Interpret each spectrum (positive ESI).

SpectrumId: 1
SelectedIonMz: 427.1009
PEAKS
427.0991 [107](precursor) 425.0621 [141] 321.2201 [75] 315.1790 [152]
220.0959 [155] 219.0956 [757] 212.1285 [61] 211.0096 [482]
210.0196 [70] 209.0126 [802](C8H11Cl2O2+ (*C(=O)C=C(CC(C)C(Cl)Cl)OC)) 188.0510 [164] 183.0603 [114](C7H16ClOS+)
175.0330 [133] 173.0356 [406] 168.1003 [66] 165.0934 [90](C7H17O2S+)
159.0713 [55] 157.0793 [215](C7H13N2S+) 145.0402 [117](C8H5N2O+) 142.0494 [64]
141.0533 [119] 140.0530 [999] 137.0597 [61](C8H9O2+) 135.0991 [109]
134.0964 [470](C9H12N+) 117.0696 [97](C9H9+) 113.0125 [85] 109.0626 [76]
[M+H]+ of C20H24Cl2N2O2S, probably Dechlorobarbamide, COC(=CC(=O)N(C)C(Cc1ccccc1)c1nccs1)CC(C)C(Cl)Cl. Class: Benzene and substituted derivatives. Confidence 0.72. tR 330 s.
Candidates for C20H24Cl2N2O2S [M+H]+, with the chance of each: 0.72 Dechlorobarbamide, COC(=CC(=O)N(C)C(Cc1ccccc1)c1nccs1)CC(C)C(Cl)Cl; 0.28 not listed

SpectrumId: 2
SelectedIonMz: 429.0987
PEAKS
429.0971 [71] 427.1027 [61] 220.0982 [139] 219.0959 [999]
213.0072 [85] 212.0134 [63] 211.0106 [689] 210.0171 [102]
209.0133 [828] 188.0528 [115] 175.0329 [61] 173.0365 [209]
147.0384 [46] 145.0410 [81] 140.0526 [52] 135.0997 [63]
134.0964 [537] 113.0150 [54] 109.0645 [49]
Tentative composition C20H25Cl2N2O2S+. What was isolated is the M+2 isotope of that ion. Confidence 0.58. tR 333 s.

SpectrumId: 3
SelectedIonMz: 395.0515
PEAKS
395.0526 [999](precursor) 318.2092 [84] 317.2133 [309] 254.9901 [417]
253.9966 [104] 252.9943 [494](C10H12Cl3O+) 240.9759 [395] 239.9786 [81]
238.9801 [343] 202.9991 [113] 189.0233 [130](C9H11Cl2+) 181.0400 [84]
177.0053 [288] 175.0067 [187] 167.0275 [237](C7H7N2OS+) 157.0786 [84]
153.0464 [200](C9H10Cl+) 145.0632 [96] 141.0579 [86] 141.0287 [145]
140.0528 [924] 139.0305 [541](C8H8Cl+) 132.0569 [97](C6H11ClN+) 122.9752 [151]
117.0700 [216](C9H9+) 115.0549 [157](C9H7+) 103.0547 [164](C8H7+) 101.0148 [138](C5H6Cl+)
Likely formula C16H21Cl3N2OS ([M+H]+, ion C16H22Cl3N2OS+). Confidence 0.75. tR 338 s.
Candidates for C16H21Cl3N2OS [M+H]+, with the chance of each: 0.46 CC(C)C(NC(=O)C=CC=CCC(C)C(Cl)(Cl)Cl)c1nccs1; 0.54 not listed

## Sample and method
Sample origin: Cyanobacteria
Instrument: maXis
Study: Cyanobacteria Plate 32 33 34
MassIVE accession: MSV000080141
